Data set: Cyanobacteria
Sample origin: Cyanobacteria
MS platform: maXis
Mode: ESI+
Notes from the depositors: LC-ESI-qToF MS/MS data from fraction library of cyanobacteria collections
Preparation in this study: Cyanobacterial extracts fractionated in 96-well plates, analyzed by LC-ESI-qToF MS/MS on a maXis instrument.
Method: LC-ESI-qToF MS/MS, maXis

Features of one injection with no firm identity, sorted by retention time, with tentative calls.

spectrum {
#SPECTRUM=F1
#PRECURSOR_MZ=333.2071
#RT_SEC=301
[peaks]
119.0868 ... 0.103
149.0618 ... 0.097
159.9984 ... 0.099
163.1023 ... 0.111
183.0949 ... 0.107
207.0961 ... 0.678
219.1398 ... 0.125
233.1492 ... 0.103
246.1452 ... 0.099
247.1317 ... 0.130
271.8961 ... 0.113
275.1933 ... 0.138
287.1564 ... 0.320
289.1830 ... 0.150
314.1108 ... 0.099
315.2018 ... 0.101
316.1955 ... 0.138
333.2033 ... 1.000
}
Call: Best ion formula, uncertain: C18H30NaO4+. This scan alone may not settle the call. Much of the strong signal is not assigned to this ion.

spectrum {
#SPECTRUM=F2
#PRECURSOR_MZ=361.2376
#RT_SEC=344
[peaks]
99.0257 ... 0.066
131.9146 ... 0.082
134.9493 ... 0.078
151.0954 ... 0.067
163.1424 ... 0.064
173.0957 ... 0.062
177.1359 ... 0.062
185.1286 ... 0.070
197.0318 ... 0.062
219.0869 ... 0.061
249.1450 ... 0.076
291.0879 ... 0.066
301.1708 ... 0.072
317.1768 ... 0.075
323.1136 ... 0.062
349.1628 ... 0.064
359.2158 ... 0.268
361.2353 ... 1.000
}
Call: Best ion formula, uncertain: C22H33O4+. This scan alone may not settle the call.

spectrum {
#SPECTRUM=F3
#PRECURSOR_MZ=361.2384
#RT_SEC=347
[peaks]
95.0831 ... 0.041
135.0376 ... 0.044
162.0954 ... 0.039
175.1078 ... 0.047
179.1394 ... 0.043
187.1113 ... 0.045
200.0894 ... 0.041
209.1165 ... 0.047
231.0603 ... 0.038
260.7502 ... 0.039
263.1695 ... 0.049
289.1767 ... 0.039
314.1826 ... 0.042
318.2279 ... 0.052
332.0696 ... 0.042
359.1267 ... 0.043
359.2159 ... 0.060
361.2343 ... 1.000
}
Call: Best ion formula, uncertain: C22H33O4+. This scan alone may not settle the call.

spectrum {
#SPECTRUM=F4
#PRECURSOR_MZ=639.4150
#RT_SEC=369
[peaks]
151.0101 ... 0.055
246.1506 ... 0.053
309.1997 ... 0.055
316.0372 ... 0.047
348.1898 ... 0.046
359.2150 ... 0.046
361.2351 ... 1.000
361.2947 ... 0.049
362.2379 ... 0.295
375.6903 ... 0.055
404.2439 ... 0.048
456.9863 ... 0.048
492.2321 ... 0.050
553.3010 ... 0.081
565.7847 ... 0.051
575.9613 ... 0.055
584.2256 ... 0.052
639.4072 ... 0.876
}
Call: Tentatively Nonoxynol-9, CCCCCCCCCc1ccc(OCCOCCOCCOCCOCCOCCOCCOCCOCCO)cc1 or a related isomer (C33H60O10, [M+Na]+). This ion alone may not settle the call.

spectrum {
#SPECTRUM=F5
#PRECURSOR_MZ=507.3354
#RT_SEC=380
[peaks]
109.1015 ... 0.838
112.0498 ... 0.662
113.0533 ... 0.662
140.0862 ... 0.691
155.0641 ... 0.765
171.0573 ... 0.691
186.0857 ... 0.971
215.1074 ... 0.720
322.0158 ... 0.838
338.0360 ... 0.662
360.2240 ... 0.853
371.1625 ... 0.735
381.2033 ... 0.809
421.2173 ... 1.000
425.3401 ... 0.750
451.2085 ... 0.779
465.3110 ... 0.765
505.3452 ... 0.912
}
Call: Best ion formula, uncertain: C29H47O7+. This scan alone may not settle the call.

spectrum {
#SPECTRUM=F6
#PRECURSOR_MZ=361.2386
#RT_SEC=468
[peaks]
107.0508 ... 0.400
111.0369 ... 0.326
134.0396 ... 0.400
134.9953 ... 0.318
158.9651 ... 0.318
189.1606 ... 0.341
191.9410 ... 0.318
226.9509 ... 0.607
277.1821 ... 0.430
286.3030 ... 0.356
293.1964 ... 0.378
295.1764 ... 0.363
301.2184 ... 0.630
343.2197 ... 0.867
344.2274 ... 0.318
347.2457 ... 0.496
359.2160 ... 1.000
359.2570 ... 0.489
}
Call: Mass differences fit C2H4O2 to 301.2184. Best ion formula, uncertain: C20H34NaO4+. This scan alone may not settle the call.

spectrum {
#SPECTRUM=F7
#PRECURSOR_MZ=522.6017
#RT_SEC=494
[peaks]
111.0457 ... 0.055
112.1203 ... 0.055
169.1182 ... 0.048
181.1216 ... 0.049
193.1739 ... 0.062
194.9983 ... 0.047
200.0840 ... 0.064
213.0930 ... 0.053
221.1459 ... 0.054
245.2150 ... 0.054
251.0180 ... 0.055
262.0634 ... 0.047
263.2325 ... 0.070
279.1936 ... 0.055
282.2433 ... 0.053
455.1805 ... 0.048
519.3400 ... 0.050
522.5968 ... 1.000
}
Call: Best ion formula, uncertain: C36H76N+. This scan alone may not settle the call.

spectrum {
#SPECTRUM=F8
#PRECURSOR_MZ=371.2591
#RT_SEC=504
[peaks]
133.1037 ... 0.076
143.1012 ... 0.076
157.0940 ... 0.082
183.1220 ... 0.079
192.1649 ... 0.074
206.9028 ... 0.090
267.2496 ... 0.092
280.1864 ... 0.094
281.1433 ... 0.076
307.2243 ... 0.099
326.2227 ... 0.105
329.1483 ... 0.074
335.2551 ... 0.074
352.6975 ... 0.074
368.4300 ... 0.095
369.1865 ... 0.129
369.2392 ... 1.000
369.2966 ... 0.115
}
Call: Best ion formula, uncertain: C22H36NaO3+. This ion alone may not settle the call.

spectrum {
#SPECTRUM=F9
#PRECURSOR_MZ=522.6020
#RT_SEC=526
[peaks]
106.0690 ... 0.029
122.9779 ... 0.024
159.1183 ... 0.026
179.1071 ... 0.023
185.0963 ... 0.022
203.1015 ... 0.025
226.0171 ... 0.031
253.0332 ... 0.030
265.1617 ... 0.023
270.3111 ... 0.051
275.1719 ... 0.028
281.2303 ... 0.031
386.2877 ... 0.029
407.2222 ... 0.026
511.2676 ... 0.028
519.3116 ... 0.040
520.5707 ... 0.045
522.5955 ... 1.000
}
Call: Best ion formula, uncertain: C36H76N+. This scan alone may not settle the call.

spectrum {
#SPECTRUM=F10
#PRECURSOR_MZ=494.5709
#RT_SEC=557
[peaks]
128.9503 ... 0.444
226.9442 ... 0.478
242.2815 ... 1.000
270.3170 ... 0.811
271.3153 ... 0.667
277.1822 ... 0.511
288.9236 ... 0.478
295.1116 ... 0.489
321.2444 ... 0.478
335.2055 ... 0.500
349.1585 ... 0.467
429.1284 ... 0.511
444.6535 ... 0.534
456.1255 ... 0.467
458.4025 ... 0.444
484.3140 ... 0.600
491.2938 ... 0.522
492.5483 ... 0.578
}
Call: Best ion formula, uncertain: C34H72N+. This scan alone may not settle the call.

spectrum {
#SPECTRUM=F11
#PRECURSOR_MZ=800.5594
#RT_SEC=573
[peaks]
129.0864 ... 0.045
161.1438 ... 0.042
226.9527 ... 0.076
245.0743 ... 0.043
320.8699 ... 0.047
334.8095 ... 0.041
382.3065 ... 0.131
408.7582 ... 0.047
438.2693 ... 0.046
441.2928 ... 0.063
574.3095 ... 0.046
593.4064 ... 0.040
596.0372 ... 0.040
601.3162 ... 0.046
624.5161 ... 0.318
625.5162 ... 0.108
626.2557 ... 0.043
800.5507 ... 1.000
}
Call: Best ion formula, uncertain: C43H78NO12+. This ion alone may not settle the call.

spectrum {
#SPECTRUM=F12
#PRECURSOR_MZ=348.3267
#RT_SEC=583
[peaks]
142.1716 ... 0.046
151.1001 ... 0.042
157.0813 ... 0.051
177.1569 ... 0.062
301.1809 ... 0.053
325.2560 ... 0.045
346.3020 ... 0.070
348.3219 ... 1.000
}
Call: Ion formula C21H43NNaO+; adduct and structure open. This ion alone may not settle the call.

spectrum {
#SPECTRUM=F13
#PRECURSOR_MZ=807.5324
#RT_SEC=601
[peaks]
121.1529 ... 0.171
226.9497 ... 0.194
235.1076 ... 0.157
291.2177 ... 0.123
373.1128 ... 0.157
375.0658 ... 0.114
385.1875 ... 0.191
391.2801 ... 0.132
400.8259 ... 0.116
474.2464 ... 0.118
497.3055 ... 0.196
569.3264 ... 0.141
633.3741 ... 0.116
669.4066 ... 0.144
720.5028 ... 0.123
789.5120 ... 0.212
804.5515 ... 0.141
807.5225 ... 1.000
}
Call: Best ion formula, uncertain: C44H81KO8P+. This ion alone may not settle the call.

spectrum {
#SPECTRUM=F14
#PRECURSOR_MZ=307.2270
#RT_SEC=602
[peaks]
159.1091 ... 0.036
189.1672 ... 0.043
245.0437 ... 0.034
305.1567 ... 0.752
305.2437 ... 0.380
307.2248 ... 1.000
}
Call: Best ion formula, uncertain: C19H31O3+. This scan alone may not settle the call.

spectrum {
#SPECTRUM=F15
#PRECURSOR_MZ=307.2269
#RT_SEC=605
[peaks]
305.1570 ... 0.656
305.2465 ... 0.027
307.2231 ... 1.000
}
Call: Best ion formula, uncertain: C19H31O3+. This scan alone may not settle the call.

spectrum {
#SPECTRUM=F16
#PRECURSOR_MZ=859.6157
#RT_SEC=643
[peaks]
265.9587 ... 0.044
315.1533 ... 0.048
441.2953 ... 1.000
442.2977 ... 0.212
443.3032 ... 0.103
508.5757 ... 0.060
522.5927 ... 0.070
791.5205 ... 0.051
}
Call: Ion formula C52H84NaO8+; adduct and structure open. This scan alone may not settle the call.
Ranked candidates for C26H42O4 [2M+Na]+: Diisononyl phthalate, CC(C)CCCCCCOC(=O)c1ccccc1C(=O)OCCCCCCC(C)C 0.30; Bis(3,5,5-trimethylhexyl) phthalate, CC(CCOC(=O)c1ccccc1C(=O)OCCC(C)CC(C)(C)C)CC(C)(C)C 0.09; Dinonyl phthalate, CCCCCCCCCOC(=O)c1ccccc1C(=O)OCCCCCCCCC 0.08; bis(2,4-dimethylheptyl) benzene-1,2-dicarboxylate, CCCC(C)CC(C)COC(=O)c1ccccc1C(=O)OCC(C)CC(C)CCC 0.06; bis(2,6-dimethylheptyl) benzene-1,2-dicarboxylate, CC(C)CCCC(C)COC(=O)c1ccccc1C(=O)OCC(C)CCCC(C)C 0.03; something else 0.44

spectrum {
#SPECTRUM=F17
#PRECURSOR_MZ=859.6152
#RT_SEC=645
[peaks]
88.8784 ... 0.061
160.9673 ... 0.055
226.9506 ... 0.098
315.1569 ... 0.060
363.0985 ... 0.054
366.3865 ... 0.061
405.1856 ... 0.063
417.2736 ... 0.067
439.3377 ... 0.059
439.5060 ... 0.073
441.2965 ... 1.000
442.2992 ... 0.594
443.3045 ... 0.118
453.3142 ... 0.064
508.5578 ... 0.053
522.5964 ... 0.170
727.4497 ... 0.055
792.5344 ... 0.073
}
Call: Ion formula C52H84NaO8+; adduct and structure open. This scan alone may not settle the call.
Ranked candidates for C26H42O4 [2M+Na]+: Diisononyl phthalate, CC(C)CCCCCCOC(=O)c1ccccc1C(=O)OCCCCCCC(C)C 0.30; Bis(3,5,5-trimethylhexyl) phthalate, CC(CCOC(=O)c1ccccc1C(=O)OCCC(C)CC(C)(C)C)CC(C)(C)C 0.09; Dinonyl phthalate, CCCCCCCCCOC(=O)c1ccccc1C(=O)OCCCCCCCCC 0.08; bis(2,4-dimethylheptyl) benzene-1,2-dicarboxylate, CCCC(C)CC(C)COC(=O)c1ccccc1C(=O)OCC(C)CC(C)CCC 0.06; bis(2,6-dimethylheptyl) benzene-1,2-dicarboxylate, CC(C)CCCC(C)COC(=O)c1ccccc1C(=O)OCC(C)CCCC(C)C 0.03; something else 0.44

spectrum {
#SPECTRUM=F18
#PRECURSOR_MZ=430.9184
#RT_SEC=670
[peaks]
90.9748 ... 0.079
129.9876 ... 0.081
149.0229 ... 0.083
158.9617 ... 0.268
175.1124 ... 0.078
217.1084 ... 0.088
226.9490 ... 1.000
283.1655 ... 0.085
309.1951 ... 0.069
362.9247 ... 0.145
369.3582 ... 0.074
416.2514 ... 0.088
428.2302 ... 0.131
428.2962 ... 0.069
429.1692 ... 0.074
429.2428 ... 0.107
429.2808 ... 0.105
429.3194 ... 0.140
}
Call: Reads as inorganic or metal-containing ion. This scan alone may not settle the call.

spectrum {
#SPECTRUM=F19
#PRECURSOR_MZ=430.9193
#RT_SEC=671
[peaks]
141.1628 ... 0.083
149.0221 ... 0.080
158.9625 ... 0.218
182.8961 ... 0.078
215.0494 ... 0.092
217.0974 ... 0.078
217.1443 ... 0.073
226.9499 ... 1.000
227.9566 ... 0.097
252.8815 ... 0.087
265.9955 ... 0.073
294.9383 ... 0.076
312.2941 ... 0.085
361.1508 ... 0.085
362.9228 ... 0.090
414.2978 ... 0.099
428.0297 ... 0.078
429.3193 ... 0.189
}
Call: Reads as inorganic or metal-containing ion. This scan alone may not settle the call.

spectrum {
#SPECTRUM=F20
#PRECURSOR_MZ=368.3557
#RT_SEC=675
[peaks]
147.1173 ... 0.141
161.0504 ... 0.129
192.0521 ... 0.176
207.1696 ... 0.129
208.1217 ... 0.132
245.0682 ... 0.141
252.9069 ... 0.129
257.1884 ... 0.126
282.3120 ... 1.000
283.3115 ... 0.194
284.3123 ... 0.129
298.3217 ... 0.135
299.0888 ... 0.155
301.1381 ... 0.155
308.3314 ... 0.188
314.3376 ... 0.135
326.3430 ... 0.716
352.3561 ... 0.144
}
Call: Mass differences fit C2H2O to 326.3430, C2H4O2 to 308.3314. Best ion formula, uncertain: C23H46NO2+. This scan alone may not settle the call.

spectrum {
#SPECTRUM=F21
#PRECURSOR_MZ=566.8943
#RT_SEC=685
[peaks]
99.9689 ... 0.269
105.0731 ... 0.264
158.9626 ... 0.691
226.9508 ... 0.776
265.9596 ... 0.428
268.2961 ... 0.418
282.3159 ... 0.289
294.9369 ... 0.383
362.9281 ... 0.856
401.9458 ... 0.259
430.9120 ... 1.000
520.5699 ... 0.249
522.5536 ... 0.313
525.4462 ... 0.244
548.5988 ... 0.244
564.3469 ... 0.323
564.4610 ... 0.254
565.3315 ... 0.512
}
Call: Reads as inorganic or metal-containing ion. This scan alone may not settle the call.

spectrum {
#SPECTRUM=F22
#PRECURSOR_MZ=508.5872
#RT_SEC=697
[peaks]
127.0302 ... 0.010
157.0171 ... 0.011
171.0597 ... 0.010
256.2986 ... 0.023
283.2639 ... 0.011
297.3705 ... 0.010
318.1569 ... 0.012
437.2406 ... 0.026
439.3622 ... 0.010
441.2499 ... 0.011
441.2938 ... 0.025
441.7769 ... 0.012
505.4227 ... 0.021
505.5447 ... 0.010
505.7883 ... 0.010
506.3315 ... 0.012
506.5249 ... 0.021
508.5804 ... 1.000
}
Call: Best ion formula, uncertain: C35H74N+. This scan alone may not settle the call.

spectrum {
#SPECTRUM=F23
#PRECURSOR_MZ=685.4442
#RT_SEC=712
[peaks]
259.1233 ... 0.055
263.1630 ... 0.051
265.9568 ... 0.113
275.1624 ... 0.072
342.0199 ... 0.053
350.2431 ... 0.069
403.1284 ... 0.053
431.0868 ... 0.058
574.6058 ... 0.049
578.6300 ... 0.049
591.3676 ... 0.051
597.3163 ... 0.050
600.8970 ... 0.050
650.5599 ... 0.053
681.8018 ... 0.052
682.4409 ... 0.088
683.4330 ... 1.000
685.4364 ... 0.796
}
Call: Best ion formula, uncertain: C42H63NaO4P+. This ion alone may not settle the call.

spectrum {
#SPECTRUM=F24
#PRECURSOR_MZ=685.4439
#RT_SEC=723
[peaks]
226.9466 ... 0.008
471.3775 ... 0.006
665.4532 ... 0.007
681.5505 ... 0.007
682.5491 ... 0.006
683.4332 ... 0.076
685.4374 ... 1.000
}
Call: Best ion formula, uncertain: C42H63NaO4P+. This ion alone may not settle the call.

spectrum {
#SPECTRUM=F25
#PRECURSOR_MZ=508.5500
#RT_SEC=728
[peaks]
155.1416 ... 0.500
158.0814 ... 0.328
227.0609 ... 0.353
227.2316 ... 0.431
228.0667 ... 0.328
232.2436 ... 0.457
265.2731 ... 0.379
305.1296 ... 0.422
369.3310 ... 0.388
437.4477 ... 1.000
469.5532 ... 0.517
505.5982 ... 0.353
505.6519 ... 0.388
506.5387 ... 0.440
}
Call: Best ion formula, uncertain: C34H70NO+. This scan alone may not settle the call.
